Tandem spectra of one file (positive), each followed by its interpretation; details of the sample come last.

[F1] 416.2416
58.065	287	C3H8N+
119.085	287	C9H11+
159.117	561	C12H15+
161.132	397	C12H17+
173.132	287	C13H17+
188.055	541	C7H10NO5+
199.148	285	C15H19+
200.091	661	C9H14NO4+
255.210	557	C19H27+
271.205	248	C19H27O+
273.221	999	C19H29O+
274.224	312
370.236	247
398.269	739
Assignment: Ion C24H34NO5+, likely [M+H]+ of C24H33NO5; structure open. Estimated probability 0.80. Eluted at 432 s.

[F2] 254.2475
57.070	179	C4H9+
69.070	284	C5H9+
81.070	163	C6H9+
83.085	400	C6H11+
95.085	168	C7H11+
97.101	287	C7H13+
109.101	121	C8H13+
114.091	126	C6H12NO+
121.101	122
135.117	172	C10H15+
149.132	144
219.210	350	C16H27+ loss of H2O + NH3
237.221	267	C16H29O+ loss of NH3
254.247	999	C16H32NO+ precursor
Assignment: Ion C16H32NO+, likely [M+H]+ of C16H31NO; structure open. Likely class: Fatty Acyls. Estimated probability 0.75. Eluted at 433 s.

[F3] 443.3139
57.070	179	C4H9+
69.070	999	C5H9+
81.070	220	C6H9+
83.085	317	C6H11+
95.085	172	C7H11+
107.085	149	C8H11+
191.107	170	C12H15O2+
193.122	176	C12H17O2+
202.167	174
236.128	339
254.138	412
310.201	171
400.185	502
425.305	419	C28H41O3+ loss of H2O
Assignment: Ion formula probably C28H43O4+. Estimated probability 0.56. Eluted at 433 s.

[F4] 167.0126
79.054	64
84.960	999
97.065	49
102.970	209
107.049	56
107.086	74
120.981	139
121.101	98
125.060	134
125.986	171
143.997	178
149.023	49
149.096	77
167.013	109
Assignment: Likely inorganic or metal-containing ion. Estimated probability 0.80. Eluted at 433 s.

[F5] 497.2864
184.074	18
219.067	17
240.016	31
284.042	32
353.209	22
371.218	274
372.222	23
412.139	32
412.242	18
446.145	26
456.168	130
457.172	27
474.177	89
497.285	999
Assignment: Ion formula C28H42NaO6+; adduct and structure open. A better scan would help confirm this. Eluted at 434 s.

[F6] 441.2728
84.044	125	C4H6NO+
105.070	175	C8H9+
107.085	146	C8H11+
145.101	205	C11H13+
159.117	92	C12H15+
163.148	87	C12H19+
178.086	193	C10H12NO2+
188.055	100
196.096	463	C10H14NO3+
201.163	999	C15H21+
202.167	101
332.185	114	C19H26NO4+
382.237	184	C24H32NO3+ loss of C2H5NO
400.247	375	C24H34NO4+ loss of C2H3N
Assignment: Ion formula probably C26H37N2O4+. This ion alone may not settle the call. Estimated probability 0.83. Eluted at 435 s.

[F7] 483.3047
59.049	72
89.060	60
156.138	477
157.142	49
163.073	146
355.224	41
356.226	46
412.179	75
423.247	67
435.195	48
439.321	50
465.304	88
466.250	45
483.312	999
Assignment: Low-mass fragments fit 156.138 C9H18NO+, 89.060 C4H9O2+, 59.049 C3H7O+. Formula: undetermined. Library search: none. Eluted at 436 s.

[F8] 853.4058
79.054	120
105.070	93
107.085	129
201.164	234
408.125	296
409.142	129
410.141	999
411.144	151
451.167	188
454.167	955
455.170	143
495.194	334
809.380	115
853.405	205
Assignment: Low-mass fragments fit 107.085 C8H11+, 105.070 C8H9+, 79.054 C6H7+. Formula: undetermined. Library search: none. Eluted at 437 s.

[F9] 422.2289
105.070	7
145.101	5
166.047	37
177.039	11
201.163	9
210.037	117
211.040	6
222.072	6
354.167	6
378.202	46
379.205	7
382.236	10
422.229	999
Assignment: Ion formula probably C24H33NNaO4+. Eluted at 437 s.

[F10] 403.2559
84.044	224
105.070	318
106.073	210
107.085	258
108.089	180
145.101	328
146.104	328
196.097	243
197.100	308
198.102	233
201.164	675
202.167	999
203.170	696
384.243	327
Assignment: Low-mass fragments fit 145.101 C11H13+, 107.085 C8H11+, 105.070 C8H9+, 84.044 C4H6NO+. Commonly read as 84.044 (glutamate or glutamine fragment), though other structures fit. Formula: undetermined. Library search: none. Eluted at 437 s.

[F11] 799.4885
81.070	54	C6H9+
105.070	117	C8H9+
107.085	100	C8H11+
145.101	188	C11H13+
159.117	83	C12H15+
182.081	51	C9H12NO3+
196.097	121	C10H14NO3+
200.091	56	C9H14NO4+
201.164	999	C15H21+
202.167	82
302.174	57	C18H24NO3+
332.186	56	C19H26NO4+
382.237	237	C24H32NO3+
400.247	198	C24H34NO4+
Assignment: Ion formula probably C48H67N2O8+. Estimated probability 0.63. Eluted at 437 s.
Candidates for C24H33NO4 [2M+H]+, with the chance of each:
CC=CC=CC1C=CC2CC(C)CCC2C1(C)C(=O)c1c(O)[nH]c(C(C)O)c1O 0.30
CC=CC=CC1C=CC2CC(C)CCC2C1(C)C(O)=C1C(=O)C(CO)N(C)C1=O 0.18
something else 0.52

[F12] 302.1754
70.029	24	C3H4NO+
98.023	317	C4H4NO2+
119.085	19
159.116	40	C12H15+
171.116	18
187.112	21
199.111	40	C14H15O+
202.086	44	C12H12NO2+
227.106	93	C15H15O2+ loss of C3H9NO
241.122	20
258.148	594	C16H20NO2+ loss of C2H4O
259.152	58
284.164	47	C18H22NO2+ loss of H2O
302.174	999	C18H24NO3+ precursor
Assignment: Ion C18H24NO3+, likely [M+H]+ of C18H23NO3; structure open. Estimated probability 0.84. Eluted at 439 s.

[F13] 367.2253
86.060	23
177.052	688	C8H10NaO3+
178.055	33
218.079	43
367.223	999	C22H32NaO3+ precursor
Assignment: Ion formula probably C22H32NaO3+. Estimated probability 0.81. Eluted at 439 s.
Candidates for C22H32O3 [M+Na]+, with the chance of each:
Tricycloalternarene 4a, COC1CCC(=O)C2=C1OC1(C)CC=C(C(C)CCC=C(C)C)C1C2 0.19
Tricycloalternarene 4b, COC1CCC2=C(CC3C(C(C)CCC=C(C)C)=CCC3(C)O2)C1=O 0.16
something else 0.65

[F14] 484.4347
59.049	52	C3H7O+
62.060	96	C2H8NO+
73.028	301	C3H5O2+
85.065	70	C5H9O+
102.091	196	C5H12NO+
123.117	87	C9H15+
129.091	78	C7H13O2+
283.263	398	C18H35O2+
300.289	77	C18H38NO2+
340.320	838	C21H42NO2+
341.324	93
400.185	107
444.211	244
484.435	999	C29H58NO4+ precursor
Assignment: Ion formula probably C29H58NO4+. Estimated probability 0.88. Eluted at 441 s.

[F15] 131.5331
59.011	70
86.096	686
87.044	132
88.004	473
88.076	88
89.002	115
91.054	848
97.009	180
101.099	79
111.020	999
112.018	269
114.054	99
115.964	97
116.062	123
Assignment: Formula: undetermined. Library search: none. Eluted at 441 s.

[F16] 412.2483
81.070	174	C6H9+
107.085	154	C8H11+
123.117	142	C9H15+
164.070	280	C9H10NO2+
170.117	146	C9H16NO2+
182.117	578	C10H16NO2+
201.163	275	C15H21+
208.096	222	C11H14NO3+
213.163	148	C16H21+
214.107	999	C10H16NO4+
312.254	223
368.258	181	C24H34NO2+ loss of CO2
394.274	215
412.245	158	C25H34NO4+ precursor
Assignment: Ion formula probably C25H34NO4+. Estimated probability 0.86. Eluted at 442 s.

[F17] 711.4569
177.052	418	C8H10NaO3+
367.223	999	C22H32NaO3+
368.227	130
Assignment: Ion formula probably C44H64NaO6+. Estimated probability 0.72. Eluted at 442 s.

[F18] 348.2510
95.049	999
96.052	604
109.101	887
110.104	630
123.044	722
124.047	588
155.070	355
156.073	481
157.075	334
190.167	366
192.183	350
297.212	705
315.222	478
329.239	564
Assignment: Low-mass fragments fit 155.070 C8H11O3+, 123.044 C7H7O2+, 109.101 C8H13+, 95.049 C6H7O+. Formula: undetermined. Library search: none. Eluted at 444 s.

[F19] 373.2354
81.070	155	C6H9+
84.044	218
95.085	187	C7H11+
109.101	170	C8H13+
123.117	188	C9H15+
149.132	179	C11H17+
152.070	160
161.132	138	C12H17+
178.086	382
181.049	533	C9H9O4+
196.097	999
197.100	151
217.195	173	C16H25+
229.195	291	C17H25+
Assignment: Ion C23H33O4+, likely [M+H]+ of C23H32O4; structure open. A better scan would help confirm this. Estimated probability 0.75. Eluted at 445 s.

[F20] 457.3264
57.070	75	C4H9+
69.070	138	C5H9+
81.070	68	C6H9+
83.085	55	C6H11+
95.085	100	C7H11+
150.127	55	C10H16N+
162.127	56	C11H16N+
163.112	78	C11H15O+
181.122	749	C11H17O2+
208.133	952	C12H18NO2+
209.136	65
226.143	999	C12H20NO3+
227.147	71
268.154	312	C14H22NO4+
Assignment: Ion formula probably C24H45N2O6+. Estimated probability 0.62. Eluted at 445 s.

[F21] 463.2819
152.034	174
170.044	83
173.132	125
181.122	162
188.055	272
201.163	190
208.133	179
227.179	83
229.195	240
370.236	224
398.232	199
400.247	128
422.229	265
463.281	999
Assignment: Ion formula probably C28H40NaO4+. This ion alone may not settle the call. Eluted at 445 s.

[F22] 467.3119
57.070	52	C4H9+
67.054	81	C5H7+
69.070	37	C5H9+
71.086	41	C5H11+
81.070	60	C6H9+
83.085	30	C6H11+
89.060	30
95.085	57	C7H11+
109.101	113	C8H13+
173.117	27	C9H17O3+
325.178	69	C19H26NaO3+
391.298	31	C28H39O+ loss of H5NaO3
426.263	33
467.315	999	C28H44NaO4+ precursor
Assignment: Ion formula probably C28H44NaO4+. Estimated probability 0.63. Eluted at 445 s.
Candidates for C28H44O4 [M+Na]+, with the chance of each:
3beta,5alpha,9alpha-trihydroxyergosta-7,22-dien-6-one, CC(C)C(C)C=CC(C)C1CCC2C3=CC(=O)C4(O)CC(O)CCC4(C)C3(O)CCC21C 0.11
something else 0.89

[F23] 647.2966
67.054	9	C5H7+
69.070	20	C5H9+
81.070	22	C6H9+
126.091	23
138.091	77
151.072	62	C7H12NaO2+
205.080	23
335.218	11	C18H32NaO4+
434.228	50
466.386	27
575.237	11
590.262	19	C36H39NaO6+•
629.432	10
647.294	999	C39H44NaO7+ precursor
Assignment: Ion formula probably C39H44NaO7+. Estimated probability 0.52. Eluted at 446 s.
Candidates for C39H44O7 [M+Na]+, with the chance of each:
CC(C)(c1ccc(OCC(O)COc2ccc(C(C)(C)c3ccc(OCC4CO4)cc3)cc2)cc1)c1ccc(OCC2CO2)cc1 0.32
C=C(C)CCC(=C)Cc1ccc(-c2ccc(O)c3c2CC2(C)CC4(C)C(C(C)C)C(=O)C(C(C)=O)C(=O)C4(O)C(=O)C2C3=O)cc1 0.03
something else 0.65

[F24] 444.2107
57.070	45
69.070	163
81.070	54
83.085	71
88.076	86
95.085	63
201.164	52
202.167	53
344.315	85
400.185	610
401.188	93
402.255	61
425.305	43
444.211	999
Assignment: Low-mass fragments fit 95.085 C7H11+, 88.076 C4H10NO+, 83.085 C6H11+, 81.070 C6H9+, 69.070 C5H9+, 57.070 C4H9+. Formula: undetermined. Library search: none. Eluted at 447 s.

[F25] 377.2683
57.070	425	C4H9+
69.070	999	C5H9+
71.085	297	C5H11+
83.085	289	C6H11+
89.060	627
95.049	258	C6H7O+
109.101	254	C8H13+
127.075	715	C7H11O2+
155.070	520	C8H11O3+
157.101	545	C12H13+
159.117	384	C12H15+
187.096	343	C9H15O4+
195.123	274
203.179	567	C15H23+
Assignment: Ion C23H37O4+, likely [M+H]+ of C23H36O4; structure open. Estimated probability 0.83. Eluted at 448 s.

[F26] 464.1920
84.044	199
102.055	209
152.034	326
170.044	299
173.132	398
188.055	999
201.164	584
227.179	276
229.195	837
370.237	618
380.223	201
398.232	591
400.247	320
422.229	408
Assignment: Low-mass fragments fit 173.132 C13H17+, 170.044 C7H8NO4+, 102.055 C4H8NO2+, 84.044 C4H6NO+. Commonly read as 84.044 (glutamate or glutamine fragment), though other structures fit. Formula: undetermined. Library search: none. Eluted at 448 s.

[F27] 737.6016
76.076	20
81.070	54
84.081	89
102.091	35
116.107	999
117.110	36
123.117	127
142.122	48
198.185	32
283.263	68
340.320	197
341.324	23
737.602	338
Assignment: Formula candidates: C43H81N2O7+, score 0.77. Assuming C43H81N2O7+: fragment formulas: 340.320 C21H42NO2+, 283.263 C18H35O2+, 142.122 C8H16NO+, 123.117 C9H15+, 116.107 C6H14NO+, 84.081 C5H10N+, 81.070 C6H9+. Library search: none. Eluted at 449 s.

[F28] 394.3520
57.070	251	C4H9+
69.070	519	C5H9+
71.085	202	C5H11+
81.070	217	C6H9+
89.060	429
133.086	218
149.012	278
182.117	222
195.123	392	C8H19O5+
197.118	190
243.143	192
374.257	999
374.758	290
377.324	284	C21H45O5+ loss of NH3
Assignment: Ion C21H48NO5+, likely [M+NH4]+ of C21H44O5; structure open. A better scan would help confirm this. Estimated probability 0.90. Eluted at 449 s.
Candidates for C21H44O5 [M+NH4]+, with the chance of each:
2-[2-[2-(2-tridecoxyethoxy)ethoxy]ethoxy]ethanol, CCCCCCCCCCCCCOCCOCCOCCOCCO 0.12
2-[2-[2-(2-tridecan-7-yloxyethoxy)ethoxy]ethoxy]ethanol, CCCCCCC(CCCCCC)OCCOCCOCCOCCO 0.06
CCCCCCCCCCCC(C)OCCOCCOCCOCCO (in silico) 0.04
something else 0.78

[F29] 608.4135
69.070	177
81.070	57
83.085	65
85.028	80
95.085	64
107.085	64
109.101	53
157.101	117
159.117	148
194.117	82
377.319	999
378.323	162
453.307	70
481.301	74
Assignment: Ion C34H58NO8+, likely [M+NH4]+ of C34H54O8; structure open. Some main peaks are unassigned, so the spectrum may be mixed. Eluted at 450 s.

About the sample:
Species: Alternaria
Mass spectrometer: Q Exactive
Extract: ethyl acetate
Time: 3 weeks
Method: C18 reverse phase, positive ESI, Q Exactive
Material: fungal culture extract
Dataset: Chemical and Genetic Fungal Diversity
Tags: LCMS, ALTERNARIA
